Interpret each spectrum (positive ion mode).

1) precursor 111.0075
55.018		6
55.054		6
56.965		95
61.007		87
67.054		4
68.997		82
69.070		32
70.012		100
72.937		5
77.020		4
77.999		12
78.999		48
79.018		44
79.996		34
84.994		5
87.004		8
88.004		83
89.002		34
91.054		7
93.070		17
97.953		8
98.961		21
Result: The ion is C5H3O3+. May be an in-source fragment. Much of the strong signal is not assigned to this ion. RT = 125 s

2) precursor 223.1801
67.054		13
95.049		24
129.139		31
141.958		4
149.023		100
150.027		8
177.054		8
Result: The ion is C13H23N2O+. This scan alone may not settle the call. Much of the strong signal is not assigned to this ion. RT = 126 s

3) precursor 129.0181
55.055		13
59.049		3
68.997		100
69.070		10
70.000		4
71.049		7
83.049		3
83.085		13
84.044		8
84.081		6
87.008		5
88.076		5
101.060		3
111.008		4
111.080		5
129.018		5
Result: Ion C5H5O4+, likely [M+H]+ of C5H4O4; structure open. This scan alone may not settle the call. (p = 0.80). RT = 127 s.
Peak assignments: 129.018: precursor; 87.008: C3H3O3+ (C2H2O lost); 68.997: C3HO2+ (C2H4O2 lost)

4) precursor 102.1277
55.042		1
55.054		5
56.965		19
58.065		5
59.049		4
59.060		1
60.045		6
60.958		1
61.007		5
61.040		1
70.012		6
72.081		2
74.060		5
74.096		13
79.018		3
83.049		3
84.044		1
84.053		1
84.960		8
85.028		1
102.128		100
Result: The ion is C6H16N+. RT = 128 s

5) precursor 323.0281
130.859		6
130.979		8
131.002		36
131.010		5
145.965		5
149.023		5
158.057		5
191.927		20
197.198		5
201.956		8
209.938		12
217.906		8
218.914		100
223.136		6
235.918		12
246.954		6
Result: Reads as inorganic or metal-containing ion. (p = 0.65). RT = 128 s

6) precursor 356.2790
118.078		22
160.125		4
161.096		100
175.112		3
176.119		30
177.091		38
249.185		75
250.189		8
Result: Tentatively 1,4-bis(2-tert-butylperoxypropan-2-yl)benzene, CC(C)(C)OOC(C)(C)c1ccc(C(C)(C)OOC(C)(C)C)cc1 (C20H34O4, [M+NH4]+). (p = 0.57). RT = 129 s.
Candidates for C20H34O4 [M+NH4]+, with the chance of each: 0.57 1,4-bis(2-tert-butylperoxypropan-2-yl)benzene, CC(C)(C)OOC(C)(C)c1ccc(C(C)(C)OOC(C)(C)C)cc1; 0.43 other
Peak assignments: 177.091: C11H13O2+; 176.119: C12H16O+•; 161.096: C11H13O+; 118.078: C9H10+•

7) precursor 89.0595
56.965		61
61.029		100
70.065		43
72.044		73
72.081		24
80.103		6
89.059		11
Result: Mass differences fit C2H4 to 61.029. By mass alone: 61.029 C2H5O2+. Formula: undetermined. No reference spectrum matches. RT = 130 s

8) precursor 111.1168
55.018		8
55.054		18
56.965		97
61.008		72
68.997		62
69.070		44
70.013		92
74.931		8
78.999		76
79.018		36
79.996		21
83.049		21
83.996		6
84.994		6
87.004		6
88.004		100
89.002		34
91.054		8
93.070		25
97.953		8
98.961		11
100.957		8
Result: Tentative composition C8H15+. This scan alone may not settle the call. Much of the strong signal is not assigned to this ion. RT = 131 s

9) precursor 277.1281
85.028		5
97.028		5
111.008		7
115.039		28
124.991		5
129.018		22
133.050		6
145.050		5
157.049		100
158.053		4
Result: Likely Triethyl citrate, CCOC(=O)CC(O)(CC(=O)OCC)C(=O)OCC (C12H20O7, [M+H]+). Likely class: Carboxylic acids and derivatives. (p = 0.75). RT = 131 s.
Candidates for C12H20O7 [M+H]+, with the chance of each: 0.75 Triethyl citrate, CCOC(=O)CC(O)(CC(=O)OCC)C(=O)OCC; 0.25 other
Peak assignments: 157.049: C7H9O4+; 145.050: C6H9O4+; 133.050: C5H9O4+; 129.018: C5H5O4+; 115.039: C5H7O3+; 111.008: C5H3O3+; 97.028: C5H5O2+; 85.028: C4H5O2+

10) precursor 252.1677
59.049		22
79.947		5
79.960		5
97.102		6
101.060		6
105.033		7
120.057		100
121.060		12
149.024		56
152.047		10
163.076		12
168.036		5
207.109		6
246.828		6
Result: By mass alone: 101.060 C5H9O2+, 59.049 C3H7O+. Formula: undetermined. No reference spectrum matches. RT = 131 s

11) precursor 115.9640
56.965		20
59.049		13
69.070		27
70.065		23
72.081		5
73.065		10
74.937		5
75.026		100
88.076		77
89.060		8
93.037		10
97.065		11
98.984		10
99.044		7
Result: Formula: undetermined. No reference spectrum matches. RT = 131 s

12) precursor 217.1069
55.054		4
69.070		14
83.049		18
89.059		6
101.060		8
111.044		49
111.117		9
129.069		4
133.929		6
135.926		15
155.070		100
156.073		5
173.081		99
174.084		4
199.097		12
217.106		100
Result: Tentatively Lactone G (AA-DEG), O=C1CCCCC(=O)OCCOCCO1 (C10H16O5, [M+H]+). (p = 0.61). RT = 132 s.
Candidates for C10H16O5 [M+H]+, with the chance of each: 0.61 Lactone G (AA-DEG), O=C1CCCCC(=O)OCCOCCO1; 0.39 other
Peak assignments: 217.106: precursor; 199.097: C10H15O4+ (H2O lost); 173.081: C8H13O4+ (C2H4O lost); 155.070: C8H11O3+ (C2H6O2 lost); 111.117: C8H15+; 111.044: C6H7O2+; 101.060: C5H9O2+; 89.059: C4H9O2+; 83.049: C5H7O+; 69.070: C5H9+; 55.054: C4H7+

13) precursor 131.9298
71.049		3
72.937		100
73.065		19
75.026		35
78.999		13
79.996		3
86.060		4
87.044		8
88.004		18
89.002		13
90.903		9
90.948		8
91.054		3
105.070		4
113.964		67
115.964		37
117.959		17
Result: Reads as inorganic or metal-containing ion. (p = 0.80). RT = 133 s

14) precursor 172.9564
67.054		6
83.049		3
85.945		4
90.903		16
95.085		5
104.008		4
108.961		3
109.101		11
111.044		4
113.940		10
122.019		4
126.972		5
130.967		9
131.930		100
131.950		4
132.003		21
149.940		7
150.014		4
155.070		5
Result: Reads as inorganic or metal-containing ion. (p = 0.80). RT = 133 s

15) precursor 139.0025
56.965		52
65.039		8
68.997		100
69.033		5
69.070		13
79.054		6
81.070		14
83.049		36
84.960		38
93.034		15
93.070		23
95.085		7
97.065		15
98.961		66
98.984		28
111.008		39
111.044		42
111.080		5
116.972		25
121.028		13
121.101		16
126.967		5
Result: Tentative composition C6H3O4+. Much of the strong signal is not assigned to this ion. RT = 134 s

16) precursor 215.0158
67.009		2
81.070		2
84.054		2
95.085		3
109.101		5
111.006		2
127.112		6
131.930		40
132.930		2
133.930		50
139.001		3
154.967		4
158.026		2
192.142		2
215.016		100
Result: The ion is C6H8NaO7+. This ion alone may not settle the call. RT = 135 s

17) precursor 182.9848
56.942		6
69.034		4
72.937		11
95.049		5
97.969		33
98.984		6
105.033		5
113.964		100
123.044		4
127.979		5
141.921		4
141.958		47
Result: Reads as inorganic or metal-containing ion. (p = 0.80). RT = 136 s

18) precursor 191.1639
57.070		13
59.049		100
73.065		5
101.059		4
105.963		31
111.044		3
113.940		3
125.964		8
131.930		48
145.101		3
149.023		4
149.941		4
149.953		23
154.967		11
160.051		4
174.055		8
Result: Ion C10H23O3+, likely [M+H]+ of C10H22O3; structure open. Much of the strong signal is not assigned to this ion. RT = 136 s

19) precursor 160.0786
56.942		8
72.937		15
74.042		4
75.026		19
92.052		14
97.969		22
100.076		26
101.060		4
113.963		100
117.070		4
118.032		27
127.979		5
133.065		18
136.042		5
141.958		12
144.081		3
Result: Mass differences fit C3H6 to 118.032. By mass alone: 100.076 C5H10NO+. Formula: undetermined. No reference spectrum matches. RT = 136 s

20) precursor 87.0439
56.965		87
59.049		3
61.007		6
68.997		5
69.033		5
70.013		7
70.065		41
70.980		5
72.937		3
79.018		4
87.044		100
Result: By mass alone: 69.033 C4H5O+. Formula: undetermined. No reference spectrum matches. RT = 137 s

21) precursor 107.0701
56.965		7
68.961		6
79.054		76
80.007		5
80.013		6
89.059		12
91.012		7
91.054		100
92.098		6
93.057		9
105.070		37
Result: The ion is C4H11O3+. Much of the strong signal is not assigned to this ion. RT = 138 s

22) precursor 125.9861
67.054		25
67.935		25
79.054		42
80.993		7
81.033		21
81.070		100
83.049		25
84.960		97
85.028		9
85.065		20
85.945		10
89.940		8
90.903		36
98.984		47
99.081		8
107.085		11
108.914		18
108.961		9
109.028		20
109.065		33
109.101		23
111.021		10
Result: Formula: undetermined. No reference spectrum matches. RT = 138 s

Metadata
Organisms in the study include: Aspergillaceae sp., Meruliaceae sp.
Acquired on: Q Exactive Plus
Preparation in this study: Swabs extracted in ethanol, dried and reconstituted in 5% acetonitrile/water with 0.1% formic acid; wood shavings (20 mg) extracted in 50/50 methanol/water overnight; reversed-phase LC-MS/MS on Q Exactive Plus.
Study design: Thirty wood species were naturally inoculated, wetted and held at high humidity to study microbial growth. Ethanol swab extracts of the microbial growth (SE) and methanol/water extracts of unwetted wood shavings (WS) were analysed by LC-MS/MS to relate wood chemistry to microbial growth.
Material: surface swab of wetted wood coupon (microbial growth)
Extract: ethanol swab extract
Method: reverse phase LC-MS/MS, Q Exactive Plus
Title: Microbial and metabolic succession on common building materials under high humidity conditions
Tags: metabolomics, built environment, wood
MassIVE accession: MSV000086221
